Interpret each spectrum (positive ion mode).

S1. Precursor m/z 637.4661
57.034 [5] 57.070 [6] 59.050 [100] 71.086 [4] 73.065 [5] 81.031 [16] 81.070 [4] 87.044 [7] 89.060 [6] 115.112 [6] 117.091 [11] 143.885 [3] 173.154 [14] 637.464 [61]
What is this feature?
By mass alone: 173.154 C10H21O2+, 117.091 C6H13O2+, 89.060 C4H9O2+, 87.044 C4H7O2+, 73.065 C4H9O+, 59.050 C3H7O+, 57.070 C4H9+. Ranked ion formulas (unconfirmed): C35H66NaO8+ (82% of fragment height). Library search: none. It comes off at 564 s.

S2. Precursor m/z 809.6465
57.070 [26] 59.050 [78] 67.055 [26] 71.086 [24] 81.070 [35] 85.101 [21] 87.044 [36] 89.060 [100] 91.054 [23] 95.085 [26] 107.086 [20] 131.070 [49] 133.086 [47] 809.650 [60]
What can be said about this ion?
By mass alone: 131.070 C6H11O3+, 107.086 C8H11+, 95.085 C7H11+, 91.054 C7H7+, 89.060 C4H9O2+, 87.044 C4H7O2+, 85.101 C6H13+, 81.070 C6H9+, 71.086 C5H11+, 67.055 C5H7+, 59.050 C3H7O+, 57.070 C4H9+. Commonly read as 91.054 (benzyl or tropylium), 89.060 (polyethylene glycol unit), though other structures fit. Formula: undetermined. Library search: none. It comes off at 535 s.

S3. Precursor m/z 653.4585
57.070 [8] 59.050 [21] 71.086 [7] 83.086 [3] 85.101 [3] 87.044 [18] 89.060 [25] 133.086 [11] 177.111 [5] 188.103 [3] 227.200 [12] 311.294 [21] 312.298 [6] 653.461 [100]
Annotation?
By mass alone: 89.060 C4H9O2+, 87.044 C4H7O2+, 85.101 C6H13+, 83.086 C6H11+, 71.086 C5H11+, 59.050 C3H7O+, 57.070 C4H9+. Commonly read as 89.060 (polyethylene glycol unit), though other structures fit. Formula: undetermined. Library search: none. It comes off at 541 s.

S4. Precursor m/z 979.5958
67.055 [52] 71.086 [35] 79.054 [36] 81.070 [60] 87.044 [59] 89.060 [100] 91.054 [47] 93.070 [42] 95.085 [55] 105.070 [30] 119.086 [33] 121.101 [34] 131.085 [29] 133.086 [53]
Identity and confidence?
By mass alone: 131.085 C10H11+, 119.086 C9H11+, 105.070 C8H9+, 95.085 C7H11+, 93.070 C7H9+, 91.054 C7H7+, 89.060 C4H9O2+, 87.044 C4H7O2+, 81.070 C6H9+, 79.054 C6H7+, 71.086 C5H11+, 67.055 C5H7+. Commonly read as 91.054 (benzyl or tropylium), 89.060 (polyethylene glycol unit), though other structures fit. Formula: undetermined. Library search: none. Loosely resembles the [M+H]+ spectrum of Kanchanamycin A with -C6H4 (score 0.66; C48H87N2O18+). It comes off at 542 s.

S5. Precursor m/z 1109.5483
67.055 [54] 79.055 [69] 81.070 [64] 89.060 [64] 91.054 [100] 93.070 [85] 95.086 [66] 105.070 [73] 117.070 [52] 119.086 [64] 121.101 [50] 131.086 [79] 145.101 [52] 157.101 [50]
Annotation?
By mass alone: 157.101 C12H13+, 145.101 C11H13+, 131.086 C10H11+, 119.086 C9H11+, 117.070 C9H9+, 105.070 C8H9+, 95.086 C7H11+, 93.070 C7H9+, 91.054 C7H7+, 89.060 C4H9O2+, 81.070 C6H9+, 79.055 C6H7+, 67.055 C5H7+. Commonly read as 91.054 (benzyl or tropylium), 89.060 (polyethylene glycol unit), though other structures fit. Formula: undetermined. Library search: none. It comes off at 450 s.

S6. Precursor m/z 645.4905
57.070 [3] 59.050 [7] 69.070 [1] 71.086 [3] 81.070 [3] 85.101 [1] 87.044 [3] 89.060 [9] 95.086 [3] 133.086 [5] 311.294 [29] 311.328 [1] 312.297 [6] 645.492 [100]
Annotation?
C34H70NaO9+; most likely C34H70O9 as [M+Na]+. No structure assigned. This ion alone may not settle the call. It comes off at 540 s.
Assigned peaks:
- 57.070 C4H9+
- 59.050 C3H7O+
- 71.086 C5H11+
- 81.070 C6H9+
- 85.101 C6H13+
- 87.044 C4H7O2+
- 95.086 C7H11+
- 311.294 C20H39O2+
- 645.492 C34H70NaO9+ precursor

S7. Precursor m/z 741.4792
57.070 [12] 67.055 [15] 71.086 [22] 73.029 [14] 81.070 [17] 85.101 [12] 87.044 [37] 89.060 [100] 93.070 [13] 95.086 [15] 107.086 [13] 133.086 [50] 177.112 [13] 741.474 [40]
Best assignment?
Ranked ion formulas (unconfirmed): C40H69O12+ (100% of fragment height). Top candidate: [M+H]+ of C40H68O12. If C40H69O12+: main product ions: 177.112 C8H17O4+, 107.086 C8H11+, 95.086 C7H11+, 93.070 C7H9+, 89.060 C4H9O2+, 87.044 C4H7O2+, 85.101 C6H13+, 81.070 C6H9+, 73.029 C3H5O2+, 71.086 C5H11+, 67.055 C5H7+, 57.070 C4H9+. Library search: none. It comes off at 419 s.

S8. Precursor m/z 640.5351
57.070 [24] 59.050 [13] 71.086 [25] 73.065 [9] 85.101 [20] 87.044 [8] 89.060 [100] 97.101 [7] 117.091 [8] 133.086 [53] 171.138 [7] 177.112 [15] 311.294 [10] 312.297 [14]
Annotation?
[M+NH4]+ of C34H70O9; a weak lead is CCCCCCCCCCCCCCCCCCOCCOCCOCCOCCOCCOCCOCCOCCO or something close to it. It comes off at 540 s.
Ranked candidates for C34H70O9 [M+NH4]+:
- CCCCCCCCCCCCCCCCCCOCCOCCOCCOCCOCCOCCOCCOCCO, p=0.60
- not listed, p=0.40
Assigned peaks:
- 57.070 C4H9+
- 59.050 C3H7O+
- 71.086 C5H11+
- 73.065 C4H9O+
- 85.101 C6H13+
- 87.044 C4H7O2+
- 97.101 C7H13+
- 117.091 C6H13O2+
- 171.138 C10H19O2+
- 311.294 C20H39O2+

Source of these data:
Source: Homo sapiens
Mass spectrometer: Q Exactive
Study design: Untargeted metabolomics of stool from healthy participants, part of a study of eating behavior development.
Extract: ethanol-water (9:1)
Clinical group: healthy
Method: C18 RP-UHPLC, Q Exactive, positive mode
Material: stool
Study: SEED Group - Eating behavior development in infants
